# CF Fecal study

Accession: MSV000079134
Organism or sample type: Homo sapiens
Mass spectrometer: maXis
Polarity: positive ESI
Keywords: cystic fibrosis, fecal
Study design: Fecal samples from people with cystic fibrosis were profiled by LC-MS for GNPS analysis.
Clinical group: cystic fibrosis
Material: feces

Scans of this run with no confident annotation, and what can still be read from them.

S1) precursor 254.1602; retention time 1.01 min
254.1604|1000 C11H20N5O2+ (precursor)
195.1118|784 C10H15N2O2+ loss of CH5N3
167.1161|260 C7H13N5+•
125.0702|158 C6H9N2O+
196.1147|101
194.1279|97 C10H16N3O+ loss of CH4N2O
98.0600|86 C5H8NO+
237.1298|85
197.1189|37
166.1288|36
Annotation: Tentatively Verpacamide A, NC(N)=NCCCC1NC(=O)C2CCCN2C1=O or a related isomer (C11H19N5O2, [M+H]+). Class: Carboxylic acids and derivatives.
Candidates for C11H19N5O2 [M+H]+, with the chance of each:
  Verpacamide A, NC(N)=NCCCC1NC(=O)C2CCCN2C1=O, p=0.67
  none of these, p=0.33

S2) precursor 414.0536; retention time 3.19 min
414.0548|1000 C14H16N5O6S2+ (precursor)
126.0111|887 C4H4N3S+
370.0623|790 C13H16N5O4S2+ loss of CO2
326.0733|452 C12H16N5O2S2+ loss of C2O4
183.0580|323 C8H11N2OS+
371.0650|258
182.0246|257
245.0140|228
140.0533|198 C7H10NS+
352.0508|193 C13H14N5O3S2+ loss of CH2O3
199.0283|171
126.0545|151 C6H8NO2+
195.0334|140 C7H7N4OS+
327.0765|140
106.0628|137
227.0031|128
396.0422|128 C14H14N5O5S2+ loss of H2O
193.0591|123
372.0638|117
183.0320|110
337.0392|104
211.0268|99
292.0833|99
227.0501|93
187.0292|90
381.0280|89
147.0516|85
142.0057|83 C4H4N3OS+
Annotation: Tentatively CC1OC(=O)C2=C1CSC(C(NC(=O)C(=NO)c1csc(N)n1)C(=O)O)N2 or a related isomer (C14H15N5O6S2, [M+H]+).
Candidates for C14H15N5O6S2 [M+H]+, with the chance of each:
  CC1OC(=O)C2=C1CSC(C(NC(=O)C(=NO)c1csc(N)n1)C(=O)O)N2, p=0.23
  none of these, p=0.77

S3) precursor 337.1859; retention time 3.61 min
337.1860|1000 C16H25N4O4+ (precursor)
175.0380|692 C10H7O3+
207.0652|649 C11H11O4+
147.0438|267 C9H7O2+
119.0479|197 C8H7O+
176.0393|129
320.1578|87 C16H22N3O4+ loss of NH3
219.1105|77
208.0688|75
191.1183|53 C11H15N2O+
126.0077|50
120.0811|45 C8H10N+
335.1680|39
Annotation: Tentatively Sinapoylagmatine, COc1cc(C=CC(=O)NCCCCN=C(N)N)cc(OC)c1O (C16H24N4O4, [M+H]+). Class: Cinnamic acids and derivatives.
Candidates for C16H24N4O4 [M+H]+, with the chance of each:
  Sinapoylagmatine, COc1cc(C=CC(=O)NCCCCN=C(N)N)cc(OC)c1O, p=0.64
  none of these, p=0.36

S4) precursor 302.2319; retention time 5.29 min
302.2316|1000 C16H32NO4+ (precursor)
243.1596|142 C13H23O4+ loss of C3H9N
244.1614|54
144.1015|43 C7H14NO2+
Annotation: Probably CAR 9:0, C16H31NO4, as [M+H]+.

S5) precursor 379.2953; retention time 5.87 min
379.2932|1000 C22H39N2O3+ (precursor)
361.2852|858 C22H37N2O2+ loss of H2O
362.2864|281
147.0805|185 C10H11O+
344.2599|181 C22H34NO2+ loss of H2O + NH3
175.0748|122 C11H11O2+
161.0918|98 C6H13N2O3+
157.0982|90
175.1111|82 C12H15O+
363.2914|77
163.0754|73 C10H11O2+
345.2567|66
135.0795|60 C9H11O+
290.2116|58 C18H28NO2+ loss of C4H11NO
185.1343|55
231.1752|55 C16H23O+
227.1791|47
185.0921|46 C8H13N2O3+
171.1193|42
143.0809|40 C6H11N2O2+
145.0607|39 C5H9N2O3+
245.1852|39 C12H25N2O3+
217.1584|39 C15H21O+
149.0560|38
273.1841|37
131.0840|37 C10H11+
117.0700|36 C9H9+
119.0855|36 C9H11+
Annotation: C22H39N2O3+; most likely C22H38N2O3 as [M+H]+. No structure assigned.

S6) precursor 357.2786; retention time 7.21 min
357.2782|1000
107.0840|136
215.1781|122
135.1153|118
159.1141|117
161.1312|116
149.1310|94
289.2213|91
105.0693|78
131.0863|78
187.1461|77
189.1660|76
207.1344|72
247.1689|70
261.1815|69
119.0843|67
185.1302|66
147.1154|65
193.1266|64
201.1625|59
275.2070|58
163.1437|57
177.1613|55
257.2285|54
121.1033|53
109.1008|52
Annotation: Ion formula C24H37O2+; adduct and structure open.

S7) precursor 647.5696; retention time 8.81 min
324.2888|1000 C20H38NO2+
325.2917|260
346.2693|200
345.2379|115
306.2823|56
307.2633|39
326.2931|35
147.1133|29
119.0846|26
245.2287|26
109.1010|23
263.2379|21
347.2781|20
175.1504|19
161.1314|18
348.2832|18
179.1771|17
510.2910|17
264.2412|16
Annotation: Tentatively the lipid NAE 18:2 (C20H37NO2, [2M+H]+). This ion alone may not settle the call.

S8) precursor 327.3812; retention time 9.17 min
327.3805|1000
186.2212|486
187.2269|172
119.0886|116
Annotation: Likely Didecyl-dimethylammonium, CCCCCCCCCC[N+](C)(C)CCCCCCCCCC or a close isomer (C22H48N, [M]+). Class: Organonitrogen compounds. What was isolated is the M+1 isotope of that ion.

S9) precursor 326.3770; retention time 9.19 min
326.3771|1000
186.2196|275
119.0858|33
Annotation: Ion formula C22H48N+; adduct and structure open. This scan alone may not settle the call.
